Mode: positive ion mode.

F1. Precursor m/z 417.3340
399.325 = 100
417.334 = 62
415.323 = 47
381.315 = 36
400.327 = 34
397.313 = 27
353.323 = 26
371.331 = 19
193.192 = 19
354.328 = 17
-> Best ion formula, uncertain: C27H45O3+. Observed at 486 s.

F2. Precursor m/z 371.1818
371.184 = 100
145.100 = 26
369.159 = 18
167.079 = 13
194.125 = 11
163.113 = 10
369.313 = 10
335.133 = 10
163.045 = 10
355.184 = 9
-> Best ion formula, uncertain: C20H28NaO5+. A better scan would help confirm this. Observed at 184 s.

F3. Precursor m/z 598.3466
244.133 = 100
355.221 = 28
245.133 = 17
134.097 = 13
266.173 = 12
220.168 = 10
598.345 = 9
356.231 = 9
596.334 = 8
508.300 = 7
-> Best ion formula, uncertain: C33H48N3O7+. Observed at 321 s.
Possible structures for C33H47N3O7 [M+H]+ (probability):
0.43 Yanucamide A, C#CCCCC1OC(=O)CCNC(=O)C(Cc2ccccc2)N(C)C(=O)C(C(C)C)OC(=O)C(C(C)C)NC(=O)C1(C)C
0.57 something else
Peaks:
m/z 134.097 C9H12N+
m/z 244.133 C15H18NO2+
m/z 355.221 C18H31N2O5+
m/z 356.231 C21H30N3O2+
m/z 598.345 precursor

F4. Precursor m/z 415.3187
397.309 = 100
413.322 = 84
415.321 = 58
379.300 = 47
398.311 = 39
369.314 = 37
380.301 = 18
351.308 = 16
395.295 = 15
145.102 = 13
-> Ion C27H43O3+, likely [M+H]+ of C27H42O3; structure open. Observed at 455 s.
Possible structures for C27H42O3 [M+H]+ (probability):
0.45 delta7-Dafachronic acid, CC(CCCC(C)C1CCC2C3=CCC4CC(=O)CCC4(C)C3CCC21C)C(=O)O
0.55 something else
Peaks:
m/z 145.102 C11H13+
m/z 351.308 C26H39+ (loss of CH2O2 + H2O)
m/z 369.314 C26H41O+ (loss of CH2O2)
m/z 379.300 C27H39O+ (loss of 2 H2O)
m/z 397.309 C27H41O2+ (loss of H2O)
m/z 415.321 precursor

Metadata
Organism: Cyanobacteria
MS platform: maXis
Preparation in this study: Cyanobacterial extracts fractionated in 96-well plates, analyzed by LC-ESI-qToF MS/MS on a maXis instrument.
Method: LC-ESI-qToF MS/MS, maXis
Title: Cyanobacteria
